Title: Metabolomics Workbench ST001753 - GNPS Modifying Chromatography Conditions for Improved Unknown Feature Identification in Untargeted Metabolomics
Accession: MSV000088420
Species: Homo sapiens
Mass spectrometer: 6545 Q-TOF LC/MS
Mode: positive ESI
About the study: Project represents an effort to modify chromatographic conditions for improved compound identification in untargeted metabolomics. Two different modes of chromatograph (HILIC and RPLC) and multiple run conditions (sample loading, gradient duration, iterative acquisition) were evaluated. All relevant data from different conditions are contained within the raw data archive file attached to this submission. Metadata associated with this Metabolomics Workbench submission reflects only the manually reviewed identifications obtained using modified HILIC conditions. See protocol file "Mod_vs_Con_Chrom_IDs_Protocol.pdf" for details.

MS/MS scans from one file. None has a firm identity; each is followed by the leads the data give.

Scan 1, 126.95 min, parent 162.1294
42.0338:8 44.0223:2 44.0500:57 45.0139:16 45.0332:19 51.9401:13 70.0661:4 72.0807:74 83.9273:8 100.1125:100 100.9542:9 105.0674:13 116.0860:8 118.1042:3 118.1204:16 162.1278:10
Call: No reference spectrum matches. Formula: undetermined. Fragments with one fitting formula: 72.0807 C4H10N+, 44.0500 C2H6N+, 42.0338 C2H4N+.

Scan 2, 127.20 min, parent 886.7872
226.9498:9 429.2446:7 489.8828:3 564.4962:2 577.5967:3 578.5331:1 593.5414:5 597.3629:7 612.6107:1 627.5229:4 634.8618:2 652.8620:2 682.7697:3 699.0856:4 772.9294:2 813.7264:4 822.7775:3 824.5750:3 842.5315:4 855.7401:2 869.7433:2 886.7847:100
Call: Best ion formula, uncertain: C56H104NO6+.

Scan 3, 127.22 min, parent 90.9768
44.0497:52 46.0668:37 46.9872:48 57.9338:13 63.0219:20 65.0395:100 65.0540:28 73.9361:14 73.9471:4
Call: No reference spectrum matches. Formula: undetermined. Neutral losses: CO2 to 46.9872.

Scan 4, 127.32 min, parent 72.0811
42.0346:18[C2H4N+ loss of C2H6] 42.8675:2 44.0501:100[C2H6N+ loss of C2H4] 44.0749:2 44.2089:4 55.9349:6 56.0505:6[C3H6N+ loss of CH4] 57.0586:7 72.0812:39[precursor]
Call: Best ion formula, uncertain: C4H10N+.

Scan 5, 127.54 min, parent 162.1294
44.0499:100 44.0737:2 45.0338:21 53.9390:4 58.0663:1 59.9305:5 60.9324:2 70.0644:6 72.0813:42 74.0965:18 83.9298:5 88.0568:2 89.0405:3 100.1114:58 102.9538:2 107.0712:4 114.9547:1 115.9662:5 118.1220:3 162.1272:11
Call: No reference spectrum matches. Formula: undetermined. Fragments with one fitting formula: 100.1114 C6H14N+, 74.0965 C4H12N+, 44.0499 C2H6N+.

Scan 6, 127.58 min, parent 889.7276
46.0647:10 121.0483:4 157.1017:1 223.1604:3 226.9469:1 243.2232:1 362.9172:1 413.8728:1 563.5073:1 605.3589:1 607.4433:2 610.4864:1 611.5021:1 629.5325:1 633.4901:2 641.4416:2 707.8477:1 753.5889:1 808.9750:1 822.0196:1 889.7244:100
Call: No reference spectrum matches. Formula: undetermined. Fragments with one fitting formula: 157.1017 C12H13+, 46.0647 C2H8N+.

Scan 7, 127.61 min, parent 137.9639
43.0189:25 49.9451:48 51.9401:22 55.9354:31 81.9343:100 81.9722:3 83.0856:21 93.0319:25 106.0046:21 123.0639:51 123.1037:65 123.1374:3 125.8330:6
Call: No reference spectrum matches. Formula: undetermined.

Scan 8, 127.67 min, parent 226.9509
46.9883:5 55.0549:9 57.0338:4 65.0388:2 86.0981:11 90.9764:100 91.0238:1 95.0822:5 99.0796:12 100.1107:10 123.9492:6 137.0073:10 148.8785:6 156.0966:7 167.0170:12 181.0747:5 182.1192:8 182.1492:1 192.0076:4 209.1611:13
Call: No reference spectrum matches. Formula: undetermined.
